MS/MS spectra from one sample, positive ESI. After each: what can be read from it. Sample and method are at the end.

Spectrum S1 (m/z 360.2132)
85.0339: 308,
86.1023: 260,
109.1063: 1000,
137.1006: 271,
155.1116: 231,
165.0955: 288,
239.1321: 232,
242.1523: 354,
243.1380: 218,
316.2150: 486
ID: Composition C16H30N3O6+; not identified further. A better scan would help confirm this. Some main peaks are unassigned, so the spectrum may be mixed. Observed at 3.2 min.

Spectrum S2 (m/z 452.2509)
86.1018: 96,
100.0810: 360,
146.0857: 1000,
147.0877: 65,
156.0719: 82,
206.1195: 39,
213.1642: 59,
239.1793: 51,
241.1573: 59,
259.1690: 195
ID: Tentative composition C20H38NO10+. The call may need more than this one scan. Some main peaks are unassigned, so the spectrum may be mixed. Observed at 3.7 min.

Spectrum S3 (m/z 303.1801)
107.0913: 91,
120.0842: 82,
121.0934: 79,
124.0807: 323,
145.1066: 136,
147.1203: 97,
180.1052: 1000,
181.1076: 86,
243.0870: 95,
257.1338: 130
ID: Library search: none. No confident formula. Observed at 3.9 min.

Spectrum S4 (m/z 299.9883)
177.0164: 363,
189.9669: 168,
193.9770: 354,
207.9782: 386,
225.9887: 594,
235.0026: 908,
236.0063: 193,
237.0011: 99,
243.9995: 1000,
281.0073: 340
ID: Likely metal adduct ion. Observed at 4.0 min.

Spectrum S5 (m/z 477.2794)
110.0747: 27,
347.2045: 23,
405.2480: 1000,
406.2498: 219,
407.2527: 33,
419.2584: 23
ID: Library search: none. Formula candidates: C26H41N2O4S+ 0.10. Observed at 4.4 min.

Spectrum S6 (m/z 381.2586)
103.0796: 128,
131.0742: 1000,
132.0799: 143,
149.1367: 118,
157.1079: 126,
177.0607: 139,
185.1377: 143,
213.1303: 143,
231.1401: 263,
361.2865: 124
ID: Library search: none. Formula candidates: C21H37N2O2S+ 0.14. Observed at 4.5 min.

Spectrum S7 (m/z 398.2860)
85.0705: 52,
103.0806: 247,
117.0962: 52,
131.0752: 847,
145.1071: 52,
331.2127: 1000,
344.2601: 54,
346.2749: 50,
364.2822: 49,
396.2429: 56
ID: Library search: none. Formula candidates: C21H40N3O2S+ 0.09. Observed at 4.5 min.

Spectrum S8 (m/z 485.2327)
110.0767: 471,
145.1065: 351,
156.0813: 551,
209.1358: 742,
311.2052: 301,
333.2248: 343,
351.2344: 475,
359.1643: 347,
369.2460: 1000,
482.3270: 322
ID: Tentative composition C24H38O8P+. Some main peaks are unassigned, so the spectrum may be mixed. Observed at 4.6 min.

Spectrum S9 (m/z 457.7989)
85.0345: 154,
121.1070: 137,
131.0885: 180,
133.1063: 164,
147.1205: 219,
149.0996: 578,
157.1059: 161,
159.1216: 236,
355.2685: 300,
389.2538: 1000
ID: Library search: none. No confident formula. Observed at 5.1 min.

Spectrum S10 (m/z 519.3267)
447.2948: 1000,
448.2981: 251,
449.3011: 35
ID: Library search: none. Formula candidates: C30H48O5P+ 0.10. Observed at 5.2 min.

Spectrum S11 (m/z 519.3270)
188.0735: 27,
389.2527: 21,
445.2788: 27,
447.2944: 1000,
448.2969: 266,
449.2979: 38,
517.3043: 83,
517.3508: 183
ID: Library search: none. Formula candidates: C29H47N2O4S+ 0.12. Observed at 5.3 min.

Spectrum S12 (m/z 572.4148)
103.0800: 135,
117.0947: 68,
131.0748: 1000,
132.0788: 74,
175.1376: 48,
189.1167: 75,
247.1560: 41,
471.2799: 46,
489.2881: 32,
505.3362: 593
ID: Tentative composition C31H58NO8+. The call may need more than this one scan. Observed at 5.5 min.
Fragment ions: 247.1560 = C12H23O5+

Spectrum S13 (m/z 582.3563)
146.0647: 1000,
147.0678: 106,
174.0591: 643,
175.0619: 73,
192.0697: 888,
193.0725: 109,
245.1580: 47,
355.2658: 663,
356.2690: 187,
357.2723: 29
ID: Tentative composition C30H50N3O6S+. What was isolated is the M+2 isotope of that ion. Observed at 6.3 min.

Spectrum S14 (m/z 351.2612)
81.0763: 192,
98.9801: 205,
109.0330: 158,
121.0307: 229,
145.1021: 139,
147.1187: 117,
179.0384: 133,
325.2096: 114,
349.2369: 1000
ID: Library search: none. No confident formula. Low-mass fragments fit 147.1187 C11H15+, 145.1021 C11H13+. Observed at 6.6 min.

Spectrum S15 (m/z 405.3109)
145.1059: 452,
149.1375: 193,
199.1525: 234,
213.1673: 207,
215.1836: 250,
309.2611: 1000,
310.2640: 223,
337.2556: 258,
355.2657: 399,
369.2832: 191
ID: Tentative composition C27H42NaO+. Another ion of the same compound would help confirm this. Some main peaks are unassigned, so the spectrum may be mixed. Observed at 6.8 min.

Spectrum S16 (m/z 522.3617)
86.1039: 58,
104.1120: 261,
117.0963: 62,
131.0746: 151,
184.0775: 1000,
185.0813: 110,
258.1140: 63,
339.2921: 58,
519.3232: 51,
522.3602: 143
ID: Composition C26H53NO7P+; not identified further. Likely class: Glycerophospholipids. A better scan would help confirm this. Observed at 6.9 min.
Fragment ions: 522.3602 = C26H53NO7P+ (precursor); 339.2921 = C21H39O3+; 184.0775 = C12H10NO+

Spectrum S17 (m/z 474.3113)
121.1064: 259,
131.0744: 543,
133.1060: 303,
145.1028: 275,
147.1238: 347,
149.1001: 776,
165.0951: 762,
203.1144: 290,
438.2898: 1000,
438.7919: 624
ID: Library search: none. No confident formula. Precursor loses 2 H2O to 438.2898. Low-mass fragments fit 147.1238 C5H15N4O+, 145.1028 C11H13+. Observed at 7.2 min.

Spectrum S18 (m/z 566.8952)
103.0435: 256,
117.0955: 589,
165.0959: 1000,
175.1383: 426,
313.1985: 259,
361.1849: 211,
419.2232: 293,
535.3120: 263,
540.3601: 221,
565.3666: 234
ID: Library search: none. No confident formula. Observed at 7.4 min.

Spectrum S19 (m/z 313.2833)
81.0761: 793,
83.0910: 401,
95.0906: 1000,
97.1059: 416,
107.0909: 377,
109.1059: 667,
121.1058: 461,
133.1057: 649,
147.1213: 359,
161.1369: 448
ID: Tentative composition C18H37N2O2+. A better scan would help confirm this. Some main peaks are unassigned, so the spectrum may be mixed. Observed at 7.8 min.

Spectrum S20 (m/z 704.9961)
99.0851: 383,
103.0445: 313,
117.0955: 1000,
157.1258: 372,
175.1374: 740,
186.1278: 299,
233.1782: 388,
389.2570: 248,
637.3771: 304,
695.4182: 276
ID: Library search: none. No confident formula. Observed at 8.2 min.

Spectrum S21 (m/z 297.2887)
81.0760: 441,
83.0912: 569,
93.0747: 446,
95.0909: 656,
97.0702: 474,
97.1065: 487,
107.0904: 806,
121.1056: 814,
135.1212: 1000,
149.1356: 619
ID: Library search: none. No confident formula. Observed at 8.2 min.

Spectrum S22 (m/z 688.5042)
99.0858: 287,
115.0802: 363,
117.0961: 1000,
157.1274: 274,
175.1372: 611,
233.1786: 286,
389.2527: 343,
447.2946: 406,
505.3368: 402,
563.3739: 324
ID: Tentative composition C37H70NO10+. The call may need more than this one scan. Observed at 9.1 min.

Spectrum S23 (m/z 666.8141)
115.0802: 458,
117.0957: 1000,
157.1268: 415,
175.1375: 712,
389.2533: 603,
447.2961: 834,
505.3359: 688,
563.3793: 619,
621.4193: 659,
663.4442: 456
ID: Likely inorganic or metal-containing ion. A better scan would help confirm this. Observed at 10.1 min.

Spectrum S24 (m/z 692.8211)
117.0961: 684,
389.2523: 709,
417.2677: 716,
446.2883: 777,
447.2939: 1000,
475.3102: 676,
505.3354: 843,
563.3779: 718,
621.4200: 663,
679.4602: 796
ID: Likely inorganic or metal-containing ion. A better scan would help confirm this. Observed at 10.6 min.

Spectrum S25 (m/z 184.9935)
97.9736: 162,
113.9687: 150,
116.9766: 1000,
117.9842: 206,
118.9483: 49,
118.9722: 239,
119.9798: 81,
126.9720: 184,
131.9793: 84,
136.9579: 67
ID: Likely inorganic or metal-containing ion. Observed at 12.4 min.

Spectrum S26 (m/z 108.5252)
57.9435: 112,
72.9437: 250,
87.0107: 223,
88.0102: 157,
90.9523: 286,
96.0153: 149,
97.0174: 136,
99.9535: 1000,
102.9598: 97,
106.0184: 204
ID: Likely inorganic or metal-containing ion. Observed at 12.4 min.

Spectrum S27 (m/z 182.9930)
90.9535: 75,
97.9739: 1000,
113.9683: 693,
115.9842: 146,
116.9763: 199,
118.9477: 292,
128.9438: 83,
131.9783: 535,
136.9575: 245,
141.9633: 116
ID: Likely inorganic or metal-containing ion. Observed at 12.5 min.

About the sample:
Sample origin: Mus musculus
Mass spectrometer: impact
Sample metadata: health: Chagas disease (infected); extract: 50% methanol; latitude and longitude as deposited: 32.84 N, 117.26 W; material: feces; treatment: Trypanosoma cruzi infection (CL+Luc); method: LC-MS C18 positive ESI, maXis Impact; time: day 14 post-infection; infection phase: post
